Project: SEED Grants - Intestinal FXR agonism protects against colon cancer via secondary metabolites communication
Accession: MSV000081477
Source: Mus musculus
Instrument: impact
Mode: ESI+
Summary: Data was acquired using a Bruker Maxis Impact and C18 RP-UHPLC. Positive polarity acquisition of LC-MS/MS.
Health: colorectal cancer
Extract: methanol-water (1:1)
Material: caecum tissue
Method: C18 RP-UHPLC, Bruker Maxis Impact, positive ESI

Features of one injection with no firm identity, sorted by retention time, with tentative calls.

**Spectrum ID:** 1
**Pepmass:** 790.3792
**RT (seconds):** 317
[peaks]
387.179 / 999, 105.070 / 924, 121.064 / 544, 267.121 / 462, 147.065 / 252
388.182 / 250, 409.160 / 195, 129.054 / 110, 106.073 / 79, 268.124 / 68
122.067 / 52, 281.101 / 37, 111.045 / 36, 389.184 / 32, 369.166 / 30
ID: Tentative composition C44H56NO12+. This ion alone may not settle the call. Confidence 0.56.
Assigned peaks: m/z 387.179 C22H27O6+; m/z 267.121 C14H19O5+; m/z 147.065 C6H11O4+; m/z 129.054 C6H9O3+; m/z 121.064 C8H9O+; m/z 105.070 C8H9+

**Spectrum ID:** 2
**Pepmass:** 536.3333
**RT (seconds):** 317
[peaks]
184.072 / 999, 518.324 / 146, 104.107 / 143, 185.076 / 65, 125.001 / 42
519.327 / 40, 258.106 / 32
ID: Tentatively the lipid LPC 18:2;O (C26H50NO8P, [M+H]+). Confidence 0.93.
Assigned peaks: m/z 518.324 C26H49NO7P+ loss of H2O; m/z 184.072 C5H15NO4P+; m/z 104.107 C5H14NO+

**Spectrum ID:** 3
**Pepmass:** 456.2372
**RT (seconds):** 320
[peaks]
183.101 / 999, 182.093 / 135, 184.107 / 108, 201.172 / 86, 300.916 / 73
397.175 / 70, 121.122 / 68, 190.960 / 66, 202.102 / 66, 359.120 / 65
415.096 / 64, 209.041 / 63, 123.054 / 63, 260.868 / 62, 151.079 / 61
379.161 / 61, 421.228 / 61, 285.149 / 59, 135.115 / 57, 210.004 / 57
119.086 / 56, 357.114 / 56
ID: Low-mass fragments fit 119.086 C9H11+.

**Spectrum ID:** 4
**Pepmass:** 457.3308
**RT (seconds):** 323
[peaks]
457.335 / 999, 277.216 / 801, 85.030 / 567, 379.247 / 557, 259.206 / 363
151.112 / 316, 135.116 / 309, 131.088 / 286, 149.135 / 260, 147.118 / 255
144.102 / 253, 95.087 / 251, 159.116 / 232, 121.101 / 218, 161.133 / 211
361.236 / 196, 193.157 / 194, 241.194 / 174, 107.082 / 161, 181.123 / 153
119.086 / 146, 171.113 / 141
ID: Composition C29H45O4+; not identified further. This scan alone may not settle the call.

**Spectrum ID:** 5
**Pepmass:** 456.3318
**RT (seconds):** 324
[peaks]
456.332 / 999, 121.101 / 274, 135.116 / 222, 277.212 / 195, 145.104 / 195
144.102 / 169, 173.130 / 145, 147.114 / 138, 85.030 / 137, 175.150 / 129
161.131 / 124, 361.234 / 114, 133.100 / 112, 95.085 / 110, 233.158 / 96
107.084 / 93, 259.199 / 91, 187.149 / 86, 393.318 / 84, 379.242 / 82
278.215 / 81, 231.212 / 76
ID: Low-mass fragments fit 144.102 C7H14NO2+, 135.116 C10H15+, 133.100 C10H13+, 121.101 C9H13+, 95.085 C7H11+.

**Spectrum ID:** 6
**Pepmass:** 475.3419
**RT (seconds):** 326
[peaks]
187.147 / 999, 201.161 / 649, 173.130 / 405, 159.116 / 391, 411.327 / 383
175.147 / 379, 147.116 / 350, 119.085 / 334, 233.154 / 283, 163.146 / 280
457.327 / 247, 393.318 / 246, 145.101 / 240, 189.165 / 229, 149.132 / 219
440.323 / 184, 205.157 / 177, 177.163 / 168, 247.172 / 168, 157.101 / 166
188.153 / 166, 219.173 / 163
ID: C29H47O5+; most likely C29H46O5 as [M+H]+. No structure assigned.

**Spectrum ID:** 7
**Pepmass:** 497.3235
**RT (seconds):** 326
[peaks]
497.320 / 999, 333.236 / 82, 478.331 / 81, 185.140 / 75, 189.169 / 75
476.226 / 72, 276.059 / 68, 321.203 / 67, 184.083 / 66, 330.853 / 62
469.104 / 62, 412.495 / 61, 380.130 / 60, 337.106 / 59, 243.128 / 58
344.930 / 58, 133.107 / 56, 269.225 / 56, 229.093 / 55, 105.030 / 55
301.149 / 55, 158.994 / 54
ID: Composition C29H46NaO5+; not identified further. This ion alone may not settle the call.

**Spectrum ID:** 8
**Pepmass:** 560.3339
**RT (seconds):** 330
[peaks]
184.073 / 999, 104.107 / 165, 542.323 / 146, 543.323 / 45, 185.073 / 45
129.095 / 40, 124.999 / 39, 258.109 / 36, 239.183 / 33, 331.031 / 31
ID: C28H51NO8P+; most likely C28H50NO8P as [M+H]+. No structure assigned. Class: Glycerophospholipids. Confidence 0.94.
Assigned peaks: m/z 542.323 C28H49NO7P+ loss of H2O; m/z 184.073 C5H15NO4P+; m/z 104.107 C5H14NO+

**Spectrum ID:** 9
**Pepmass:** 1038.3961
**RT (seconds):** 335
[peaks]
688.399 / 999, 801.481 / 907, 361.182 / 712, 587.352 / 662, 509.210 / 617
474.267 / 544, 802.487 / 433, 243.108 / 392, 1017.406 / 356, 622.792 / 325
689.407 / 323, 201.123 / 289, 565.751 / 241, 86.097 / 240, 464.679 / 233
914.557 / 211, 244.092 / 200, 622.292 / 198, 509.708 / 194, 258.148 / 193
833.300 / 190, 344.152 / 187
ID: Low-mass fragments fit 86.097 C5H12N+. Commonly read as 86.097 (leucine or isoleucine immonium), though other structures fit.

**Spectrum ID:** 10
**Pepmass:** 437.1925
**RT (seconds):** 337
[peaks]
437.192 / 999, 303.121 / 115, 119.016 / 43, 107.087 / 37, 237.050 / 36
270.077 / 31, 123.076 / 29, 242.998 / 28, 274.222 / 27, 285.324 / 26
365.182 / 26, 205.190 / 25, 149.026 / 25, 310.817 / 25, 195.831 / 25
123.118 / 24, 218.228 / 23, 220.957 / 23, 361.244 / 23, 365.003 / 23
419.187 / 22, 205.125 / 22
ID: Tentative composition C24H30NaO6+. This scan alone may not settle the call.

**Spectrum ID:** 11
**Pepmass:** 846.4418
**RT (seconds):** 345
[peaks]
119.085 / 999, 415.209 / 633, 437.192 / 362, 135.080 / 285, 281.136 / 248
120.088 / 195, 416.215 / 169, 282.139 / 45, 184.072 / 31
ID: C48H64NO12+; most likely C24H30O6 as [2M+NH4]+. No structure assigned. This ion alone may not settle the call. Confidence 0.73.
Assigned peaks: m/z 415.209 C24H31O6+; m/z 281.136 C15H21O5+; m/z 135.080 C9H11O+; m/z 119.085 C9H11+

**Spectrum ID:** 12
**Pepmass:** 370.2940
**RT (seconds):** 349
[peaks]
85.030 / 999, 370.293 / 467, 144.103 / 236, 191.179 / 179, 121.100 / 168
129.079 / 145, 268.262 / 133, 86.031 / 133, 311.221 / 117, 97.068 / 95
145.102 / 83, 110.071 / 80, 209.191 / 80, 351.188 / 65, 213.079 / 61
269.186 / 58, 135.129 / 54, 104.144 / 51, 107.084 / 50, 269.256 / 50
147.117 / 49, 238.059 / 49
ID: Composition C21H40NO4+; not identified further.

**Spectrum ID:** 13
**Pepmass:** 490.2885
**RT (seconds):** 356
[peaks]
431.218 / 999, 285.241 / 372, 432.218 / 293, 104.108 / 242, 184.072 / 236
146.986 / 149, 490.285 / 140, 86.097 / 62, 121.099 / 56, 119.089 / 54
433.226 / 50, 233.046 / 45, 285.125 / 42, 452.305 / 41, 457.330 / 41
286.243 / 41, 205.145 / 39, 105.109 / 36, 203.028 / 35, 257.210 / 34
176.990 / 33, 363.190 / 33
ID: Tentatively the lipid LPC 14:0 (C22H46NO7P, [M+Na]+). Confidence 0.66.
Assigned peaks: m/z 490.285 C22H46NNaO7P+ precursor; m/z 431.218 C19H37NaO7P+ loss of C3H9N; m/z 285.241 C17H33O3+

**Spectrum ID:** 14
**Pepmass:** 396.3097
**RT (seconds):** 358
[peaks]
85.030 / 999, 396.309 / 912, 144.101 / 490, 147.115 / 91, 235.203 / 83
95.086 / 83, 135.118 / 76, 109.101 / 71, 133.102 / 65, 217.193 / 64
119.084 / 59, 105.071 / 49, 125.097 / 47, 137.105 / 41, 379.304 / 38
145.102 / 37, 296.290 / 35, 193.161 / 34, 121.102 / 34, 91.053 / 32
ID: Composition C23H42NO4+; not identified further. This scan alone may not settle the call.

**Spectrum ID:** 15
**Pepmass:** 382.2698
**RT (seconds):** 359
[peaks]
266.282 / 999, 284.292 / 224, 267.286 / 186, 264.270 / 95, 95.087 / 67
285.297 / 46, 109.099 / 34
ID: Composition C18H41NO5P+; not identified further.

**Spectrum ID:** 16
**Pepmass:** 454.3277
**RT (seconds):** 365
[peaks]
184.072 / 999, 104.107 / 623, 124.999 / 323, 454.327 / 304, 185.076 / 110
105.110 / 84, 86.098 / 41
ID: Likely the lipid LPC O-14:0 (C22H48NO6P, [M+H]+). Confidence 0.78.
Assigned peaks: m/z 454.327 C22H49NO6P+ precursor; m/z 184.072 C5H15NO4P+; m/z 124.999 C2H6O4P+; m/z 104.107 C5H14NO+

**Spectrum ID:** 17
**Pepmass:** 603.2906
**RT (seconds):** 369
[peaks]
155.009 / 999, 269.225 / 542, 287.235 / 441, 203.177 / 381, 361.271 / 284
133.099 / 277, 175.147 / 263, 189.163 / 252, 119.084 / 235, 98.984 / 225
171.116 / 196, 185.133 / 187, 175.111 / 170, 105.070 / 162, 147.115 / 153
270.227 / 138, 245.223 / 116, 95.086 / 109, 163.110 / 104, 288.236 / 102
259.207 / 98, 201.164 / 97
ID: Tentative composition C29H48O11P+. Confidence 0.73.
Assigned peaks: m/z 361.271 C23H37O3+; m/z 287.235 C20H31O+; m/z 269.225 C20H29+; m/z 201.164 C15H21+; m/z 189.163 C14H21+; m/z 175.147 C13H19+; m/z 175.111 C12H15O+; m/z 171.116 C13H15+; m/z 119.084 C9H11+; m/z 105.070 C8H9+; m/z 98.984 H4O4P+; m/z 95.086 C7H11+

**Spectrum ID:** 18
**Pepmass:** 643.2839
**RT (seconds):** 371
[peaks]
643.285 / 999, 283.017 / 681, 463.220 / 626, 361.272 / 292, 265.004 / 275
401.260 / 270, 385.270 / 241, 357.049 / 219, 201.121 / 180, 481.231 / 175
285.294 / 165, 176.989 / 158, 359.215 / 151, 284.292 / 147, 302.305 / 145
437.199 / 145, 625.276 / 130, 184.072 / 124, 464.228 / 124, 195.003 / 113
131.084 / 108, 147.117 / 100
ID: Tentatively the lipid LPI 20:4 (C29H49O12P, [M+Na]+). Confidence 0.56.
Assigned peaks: m/z 643.285 C29H49NaO12P+ precursor; m/z 625.276 C29H47NaO11P+ loss of H2O; m/z 481.231 C23H39NaO7P+; m/z 464.228 C23H38NaO6P+•; m/z 463.220 C23H37NaO6P+; m/z 283.017 C6H13NaO9P+; m/z 195.003 C3H9NaO6P+; m/z 184.072 C9H12O4+•; m/z 147.117 C11H15+

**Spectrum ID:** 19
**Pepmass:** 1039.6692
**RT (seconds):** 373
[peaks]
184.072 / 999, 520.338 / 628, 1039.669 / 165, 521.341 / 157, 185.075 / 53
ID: Tentative composition C52H101N2O14P2+. Class: Glycerophospholipids. Confidence 0.78.
Assigned peaks: m/z 1039.669 C52H101N2O14P2+ precursor; m/z 184.072 C5H15NO4P+

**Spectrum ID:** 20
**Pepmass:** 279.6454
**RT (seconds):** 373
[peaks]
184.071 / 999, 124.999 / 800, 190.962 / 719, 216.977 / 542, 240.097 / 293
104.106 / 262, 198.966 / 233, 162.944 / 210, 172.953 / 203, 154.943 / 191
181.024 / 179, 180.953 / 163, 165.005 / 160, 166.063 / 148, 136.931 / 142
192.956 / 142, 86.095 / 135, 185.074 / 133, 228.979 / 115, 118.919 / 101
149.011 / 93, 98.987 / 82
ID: Unassigned.

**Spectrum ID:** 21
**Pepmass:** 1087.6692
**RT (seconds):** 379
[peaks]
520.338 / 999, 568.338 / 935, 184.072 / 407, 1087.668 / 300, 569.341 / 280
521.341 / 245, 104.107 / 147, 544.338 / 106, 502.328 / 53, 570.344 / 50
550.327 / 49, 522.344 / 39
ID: Composition C56H101N2O14P2+; not identified further. This scan alone may not settle the call. Some main peaks are unassigned, so the spectrum may be mixed.

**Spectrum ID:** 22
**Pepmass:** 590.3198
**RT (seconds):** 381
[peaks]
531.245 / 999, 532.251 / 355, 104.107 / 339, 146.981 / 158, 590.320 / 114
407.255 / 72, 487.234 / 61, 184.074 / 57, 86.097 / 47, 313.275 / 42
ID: Tentatively the lipid LPC 22:6 (C30H50NO7P, [M+Na]+). Confidence 0.60.
Assigned peaks: m/z 590.320 C30H50NNaO7P+ precursor; m/z 531.245 C27H41NaO7P+ loss of C3H9N; m/z 146.981 C2H5NaO4P+; m/z 104.107 C5H14NO+; m/z 86.097 C5H12N+
